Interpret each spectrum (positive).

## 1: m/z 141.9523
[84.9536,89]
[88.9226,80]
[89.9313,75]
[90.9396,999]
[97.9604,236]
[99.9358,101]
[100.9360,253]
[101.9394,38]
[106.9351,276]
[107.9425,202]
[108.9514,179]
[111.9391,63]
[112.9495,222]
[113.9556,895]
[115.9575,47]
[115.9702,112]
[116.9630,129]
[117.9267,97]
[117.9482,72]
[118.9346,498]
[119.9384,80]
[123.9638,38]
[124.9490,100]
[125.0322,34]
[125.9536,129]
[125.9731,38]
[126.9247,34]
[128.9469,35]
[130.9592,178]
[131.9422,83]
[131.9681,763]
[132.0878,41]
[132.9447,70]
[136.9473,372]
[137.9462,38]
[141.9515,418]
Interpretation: Reads as inorganic or metal-containing ion. Retention time: 10.1 min.

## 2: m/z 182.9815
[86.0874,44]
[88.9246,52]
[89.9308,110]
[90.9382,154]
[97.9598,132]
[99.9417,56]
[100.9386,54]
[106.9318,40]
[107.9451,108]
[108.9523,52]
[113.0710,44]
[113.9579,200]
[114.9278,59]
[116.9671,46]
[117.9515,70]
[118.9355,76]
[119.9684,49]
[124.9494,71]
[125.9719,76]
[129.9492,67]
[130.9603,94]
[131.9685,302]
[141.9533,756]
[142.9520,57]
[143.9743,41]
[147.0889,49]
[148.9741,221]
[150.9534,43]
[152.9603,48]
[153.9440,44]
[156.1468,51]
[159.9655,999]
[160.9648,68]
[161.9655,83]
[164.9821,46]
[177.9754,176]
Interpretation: Reads as inorganic or metal-containing ion. Retention time: 10.5 min.

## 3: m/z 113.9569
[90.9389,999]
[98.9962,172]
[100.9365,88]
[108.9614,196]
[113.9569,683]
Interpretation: Reads as inorganic or metal-containing ion. Retention time: 10.6 min.

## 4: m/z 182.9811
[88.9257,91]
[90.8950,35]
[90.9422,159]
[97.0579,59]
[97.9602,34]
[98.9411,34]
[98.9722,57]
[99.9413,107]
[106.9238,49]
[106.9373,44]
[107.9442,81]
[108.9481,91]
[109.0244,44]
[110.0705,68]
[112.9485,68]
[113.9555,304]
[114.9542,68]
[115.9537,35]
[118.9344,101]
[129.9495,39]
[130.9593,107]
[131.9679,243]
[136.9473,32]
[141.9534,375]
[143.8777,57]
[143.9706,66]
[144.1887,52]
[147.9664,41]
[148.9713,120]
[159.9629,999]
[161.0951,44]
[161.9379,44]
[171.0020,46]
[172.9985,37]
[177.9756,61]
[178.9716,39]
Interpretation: Reads as inorganic or metal-containing ion. Retention time: 11.0 min.

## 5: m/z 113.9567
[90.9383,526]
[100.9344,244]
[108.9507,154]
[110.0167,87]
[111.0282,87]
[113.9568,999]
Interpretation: Reads as inorganic or metal-containing ion. Retention time: 11.1 min.

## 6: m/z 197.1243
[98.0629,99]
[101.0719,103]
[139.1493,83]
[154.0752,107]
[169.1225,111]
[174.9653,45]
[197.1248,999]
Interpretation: Tentative composition C8H18N2NaO2+. This scan alone may not settle the call. Retention time: 11.9 min.

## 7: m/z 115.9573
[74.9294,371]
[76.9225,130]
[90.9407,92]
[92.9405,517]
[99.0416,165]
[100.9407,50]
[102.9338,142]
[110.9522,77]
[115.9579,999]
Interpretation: Reads as inorganic or metal-containing ion. Retention time: 12.2 min.

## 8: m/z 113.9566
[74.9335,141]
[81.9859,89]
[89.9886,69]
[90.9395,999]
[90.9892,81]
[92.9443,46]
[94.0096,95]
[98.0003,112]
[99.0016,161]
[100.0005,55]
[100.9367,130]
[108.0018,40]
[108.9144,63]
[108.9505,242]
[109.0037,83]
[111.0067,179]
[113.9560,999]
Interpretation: Reads as inorganic or metal-containing ion. Retention time: 12.2 min.

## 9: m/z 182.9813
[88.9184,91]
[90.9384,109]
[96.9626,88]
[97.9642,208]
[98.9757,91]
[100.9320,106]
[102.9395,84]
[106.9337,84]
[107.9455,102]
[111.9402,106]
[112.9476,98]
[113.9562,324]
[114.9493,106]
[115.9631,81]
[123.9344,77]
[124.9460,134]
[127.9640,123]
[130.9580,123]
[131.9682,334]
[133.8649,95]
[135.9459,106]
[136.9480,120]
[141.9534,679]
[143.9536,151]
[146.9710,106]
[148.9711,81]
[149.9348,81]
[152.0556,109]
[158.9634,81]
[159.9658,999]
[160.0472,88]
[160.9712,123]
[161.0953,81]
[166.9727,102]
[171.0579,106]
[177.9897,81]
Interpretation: Reads as inorganic or metal-containing ion. Retention time: 12.2 min.

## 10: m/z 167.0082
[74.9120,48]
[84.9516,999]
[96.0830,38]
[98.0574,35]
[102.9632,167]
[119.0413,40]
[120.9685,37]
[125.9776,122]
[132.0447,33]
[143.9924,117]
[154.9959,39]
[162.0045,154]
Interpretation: Reads as inorganic or metal-containing ion. Retention time: 12.4 min.

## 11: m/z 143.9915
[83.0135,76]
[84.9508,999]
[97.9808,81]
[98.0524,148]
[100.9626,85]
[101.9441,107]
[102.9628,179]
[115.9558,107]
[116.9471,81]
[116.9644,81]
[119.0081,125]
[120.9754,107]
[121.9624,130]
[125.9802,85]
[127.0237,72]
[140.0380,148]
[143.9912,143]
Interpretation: Neutral losses: C3H6 to 101.9441. No formula scored well. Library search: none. Retention time: 12.4 min.

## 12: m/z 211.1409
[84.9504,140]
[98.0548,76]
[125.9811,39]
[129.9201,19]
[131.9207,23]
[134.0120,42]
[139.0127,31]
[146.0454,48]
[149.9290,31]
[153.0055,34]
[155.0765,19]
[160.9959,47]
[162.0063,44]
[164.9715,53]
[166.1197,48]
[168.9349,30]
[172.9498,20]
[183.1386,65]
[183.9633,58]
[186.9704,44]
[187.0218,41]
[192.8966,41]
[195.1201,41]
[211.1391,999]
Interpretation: Neutral losses: CH3NO to 166.1197. No formula scored well. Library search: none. Retention time: 12.4 min.

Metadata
Species named by the depositors: Homo sapiens
Instrument: maXis
Method: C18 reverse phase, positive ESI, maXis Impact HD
Extract: SPE, 100% methanol elution
Material: culture supernatant
Setting: aerobic
Strain: Escherichia coli MS 145-7
Medium: tryptic soy broth
Study: HMP cultures full set
